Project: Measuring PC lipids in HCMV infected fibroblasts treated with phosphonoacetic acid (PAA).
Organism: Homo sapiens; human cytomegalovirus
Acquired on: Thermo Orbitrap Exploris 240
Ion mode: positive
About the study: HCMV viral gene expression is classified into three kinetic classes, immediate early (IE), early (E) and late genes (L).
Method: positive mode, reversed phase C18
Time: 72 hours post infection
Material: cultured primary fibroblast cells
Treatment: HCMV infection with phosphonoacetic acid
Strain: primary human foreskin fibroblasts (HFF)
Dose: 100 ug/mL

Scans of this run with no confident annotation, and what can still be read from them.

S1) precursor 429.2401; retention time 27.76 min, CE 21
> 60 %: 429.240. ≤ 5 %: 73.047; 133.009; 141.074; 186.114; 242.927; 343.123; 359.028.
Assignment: Reads as siloxane background ion. A better scan would help confirm this. Estimated probability 0.93.

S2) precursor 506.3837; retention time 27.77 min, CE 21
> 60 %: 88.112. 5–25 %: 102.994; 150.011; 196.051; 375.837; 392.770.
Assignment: Ion formula probably C30H52NO5+. Estimated probability 0.66.
Structure candidates for C30H48O5 [M+NH4]+, most likely first: Asiatic Acid, CC1CCC2(C(=O)O)CCC3(C)C(=CCC4C5(C)CC(O)C(O)C(C)(CO)C5CCC43C)C2C1C 23%; other 77%
Peak formulas, by exact mass: 88.112 = C5H14N+; 196.051 = C13H8O2+•

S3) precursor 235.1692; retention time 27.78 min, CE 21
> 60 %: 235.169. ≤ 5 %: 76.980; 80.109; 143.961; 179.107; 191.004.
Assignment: Ion formula probably C15H23O2+.

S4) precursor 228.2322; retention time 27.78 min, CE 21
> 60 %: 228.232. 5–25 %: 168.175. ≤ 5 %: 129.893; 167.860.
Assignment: C14H30NO+; most likely C14H29NO as [M+H]+. No structure assigned.

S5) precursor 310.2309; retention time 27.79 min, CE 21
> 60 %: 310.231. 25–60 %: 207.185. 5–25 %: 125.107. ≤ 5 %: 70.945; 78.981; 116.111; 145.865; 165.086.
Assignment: [M+H]+ of C17H31N3S; best candidate, uncertain: N,N'-dicyclohexylthiomorpholine-4-carboximidamide, C1CCC(N=C(NC2CCCCC2)N2CCSCC2)CC1. A better scan would help confirm this. Estimated probability 0.52.
Structure candidates for C17H31N3S [M+H]+, most likely first: N,N'-dicyclohexylthiomorpholine-4-carboximidamide, C1CCC(N=C(NC2CCCCC2)N2CCSCC2)CC1 52%; other 48%
Peak formulas, by exact mass: 125.107 = C7H13N2+ (C10H19NS lost); 207.185 = C13H23N2+ (C4H9NS lost); 310.231 = C17H32N3S+ (precursor)

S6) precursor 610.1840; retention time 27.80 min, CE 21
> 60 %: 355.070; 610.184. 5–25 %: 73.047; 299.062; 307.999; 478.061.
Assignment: Reads as siloxane background ion. A better scan would help confirm this. Estimated probability 0.93.

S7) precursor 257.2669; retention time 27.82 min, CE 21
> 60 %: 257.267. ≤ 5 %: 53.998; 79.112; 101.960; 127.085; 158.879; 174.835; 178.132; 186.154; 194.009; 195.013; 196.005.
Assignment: Ion formula probably C16H34NO+. The selected precursor is its M+1 isotope peak.

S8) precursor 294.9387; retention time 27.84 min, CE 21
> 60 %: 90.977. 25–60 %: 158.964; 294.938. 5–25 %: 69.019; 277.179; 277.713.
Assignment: Reads as inorganic or metal-containing ion. Estimated probability 0.65.

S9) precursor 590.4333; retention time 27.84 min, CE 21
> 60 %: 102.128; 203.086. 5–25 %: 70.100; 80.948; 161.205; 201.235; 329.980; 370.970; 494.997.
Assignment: Ranked ion formulas (unconfirmed): C35H61NO4P+ (score 0.22, explains 38%). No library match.

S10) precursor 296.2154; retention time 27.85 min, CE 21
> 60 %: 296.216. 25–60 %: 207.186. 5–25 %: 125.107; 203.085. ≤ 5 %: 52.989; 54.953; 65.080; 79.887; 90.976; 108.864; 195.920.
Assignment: Ranked ion formulas (unconfirmed): C16H30N3S+ (score 0.36, explains 50%). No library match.

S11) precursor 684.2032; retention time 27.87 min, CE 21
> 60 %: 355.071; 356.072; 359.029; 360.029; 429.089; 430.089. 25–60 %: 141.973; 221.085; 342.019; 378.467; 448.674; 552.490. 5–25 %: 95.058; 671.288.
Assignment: Reads as siloxane background ion. Estimated probability 0.95.

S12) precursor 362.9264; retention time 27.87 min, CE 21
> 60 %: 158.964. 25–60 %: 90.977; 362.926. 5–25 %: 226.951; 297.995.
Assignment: Probably not a sample metabolite as such: salt cluster ion, C5H5O10Na6+. Estimated probability 0.97.

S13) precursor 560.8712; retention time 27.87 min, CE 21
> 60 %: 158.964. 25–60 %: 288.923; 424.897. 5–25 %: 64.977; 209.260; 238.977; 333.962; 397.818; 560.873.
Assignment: Reads as inorganic or metal-containing ion. Estimated probability 0.80.

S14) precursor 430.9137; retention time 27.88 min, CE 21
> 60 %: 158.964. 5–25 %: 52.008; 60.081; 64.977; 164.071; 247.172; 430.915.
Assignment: Reads as inorganic or metal-containing ion. A better scan would help confirm this. Estimated probability 0.78. The spectrum may be mixed.

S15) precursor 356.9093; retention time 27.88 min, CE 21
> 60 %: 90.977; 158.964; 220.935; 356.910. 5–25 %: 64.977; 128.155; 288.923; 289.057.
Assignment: Reads as inorganic or metal-containing ion. Estimated probability 0.80.

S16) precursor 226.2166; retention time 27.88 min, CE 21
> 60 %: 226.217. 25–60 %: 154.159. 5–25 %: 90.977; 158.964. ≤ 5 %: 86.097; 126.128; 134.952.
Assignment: Ion formula probably C14H28NO+. Estimated probability 0.51.
Peak formulas, by exact mass: 86.097 = C5H12N+ (C9H16O lost); 126.128 = C8H16N+ (C6H12O lost); 154.159 = C10H20N+ (C4H8O lost); 226.217 = C14H28NO+ (precursor)

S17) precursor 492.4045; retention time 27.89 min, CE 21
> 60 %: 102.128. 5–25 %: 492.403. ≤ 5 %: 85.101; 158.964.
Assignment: [M+H]+ of C30H53NO4; a weak lead is CCCCCCNC(=O)CCC(C)C1CCC2C3C(O)CC4CC(O)CCC4(C)C3CC(O)C12C or something close to it. Estimated probability 0.62.
Structure candidates for C30H53NO4 [M+H]+, most likely first: CCCCCCNC(=O)CCC(C)C1CCC2C3C(O)CC4CC(O)CCC4(C)C3CC(O)C12C 24%; CCCCCCNC(=O)CCC(C)C1CCC2C3C(O)C(O)C4CC(O)CCC4(C)C3CCC12C (in silico) 4%; other 72%
Peak formulas, by exact mass: 85.101 = C6H13+; 102.128 = C6H16N+; 492.403 = C30H54NO4+ (precursor)

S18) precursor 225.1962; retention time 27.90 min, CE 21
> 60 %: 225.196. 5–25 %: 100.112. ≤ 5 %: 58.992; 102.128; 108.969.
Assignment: C13H25N2O+; most likely C13H24N2O as [M+H]+. No structure assigned. Estimated probability 0.78.
Structure candidates for C13H24N2O [M+H]+, most likely first: Dicyclohexylurea, O=C(NC1CCCCC1)NC1CCCCC1 36%; other 64%
Peak formulas, by exact mass: 100.112 = C6H14N+ (C7H11NO lost); 102.128 = C6H16N+ (C7H9NO lost); 225.196 = C13H25N2O+ (precursor)

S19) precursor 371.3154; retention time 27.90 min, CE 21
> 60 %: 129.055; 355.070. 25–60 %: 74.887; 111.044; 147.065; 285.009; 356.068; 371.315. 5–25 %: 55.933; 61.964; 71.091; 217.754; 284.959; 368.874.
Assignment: Ion formula probably C22H43O4+. Much of the strong signal is not assigned to this ion.

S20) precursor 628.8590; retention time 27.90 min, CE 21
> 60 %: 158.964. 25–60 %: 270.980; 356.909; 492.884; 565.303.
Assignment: Reads as inorganic or metal-containing ion. Estimated probability 0.65.

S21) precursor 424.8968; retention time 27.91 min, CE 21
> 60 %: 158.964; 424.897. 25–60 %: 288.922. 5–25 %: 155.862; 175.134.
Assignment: Reads as inorganic or metal-containing ion. Estimated probability 0.65.

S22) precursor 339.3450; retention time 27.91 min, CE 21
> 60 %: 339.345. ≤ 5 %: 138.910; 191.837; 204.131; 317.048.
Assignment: Ion formula C22H44NO+; adduct and structure open. The selected precursor is its M+1 isotope peak.

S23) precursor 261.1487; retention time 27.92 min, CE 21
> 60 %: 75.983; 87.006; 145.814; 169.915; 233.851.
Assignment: Ion formula probably C16H21O3+. A better scan would help confirm this.

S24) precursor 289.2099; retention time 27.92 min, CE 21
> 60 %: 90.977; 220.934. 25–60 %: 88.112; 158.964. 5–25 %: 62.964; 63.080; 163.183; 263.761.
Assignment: Reads as inorganic or metal-containing ion. Estimated probability 0.80. The spectrum may be mixed.

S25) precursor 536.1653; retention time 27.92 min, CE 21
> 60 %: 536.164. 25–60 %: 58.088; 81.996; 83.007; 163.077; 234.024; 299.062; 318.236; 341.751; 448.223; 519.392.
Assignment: Reads as siloxane background ion. A better scan would help confirm this. Estimated probability 0.93.

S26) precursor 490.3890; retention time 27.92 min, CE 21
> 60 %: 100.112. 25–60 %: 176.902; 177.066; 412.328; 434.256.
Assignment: Ion formula probably C30H52NO4+.

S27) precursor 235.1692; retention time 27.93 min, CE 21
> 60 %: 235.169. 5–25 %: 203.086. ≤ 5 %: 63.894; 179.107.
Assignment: Ion formula probably C15H23O2+. A better scan would help confirm this.

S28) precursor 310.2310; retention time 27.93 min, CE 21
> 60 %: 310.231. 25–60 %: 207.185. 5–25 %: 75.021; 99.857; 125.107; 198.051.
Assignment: [M+H]+ of C17H31N3S; best candidate, uncertain: N,N'-dicyclohexylthiomorpholine-4-carboximidamide, C1CCC(N=C(NC2CCCCC2)N2CCSCC2)CC1. A better scan would help confirm this. Estimated probability 0.52.
Structure candidates for C17H31N3S [M+H]+, most likely first: N,N'-dicyclohexylthiomorpholine-4-carboximidamide, C1CCC(N=C(NC2CCCCC2)N2CCSCC2)CC1 52%; other 48%
Peak formulas, by exact mass: 125.107 = C7H13N2+ (C10H19NS lost); 207.185 = C13H23N2+ (C4H9NS lost); 310.231 = C17H32N3S+ (precursor)

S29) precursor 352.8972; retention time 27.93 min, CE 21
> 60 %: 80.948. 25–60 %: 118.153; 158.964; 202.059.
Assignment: Probably not a sample metabolite as such: salt cluster ion, C4O4ClF6Na4+. A better scan would help confirm this. Estimated probability 0.94.
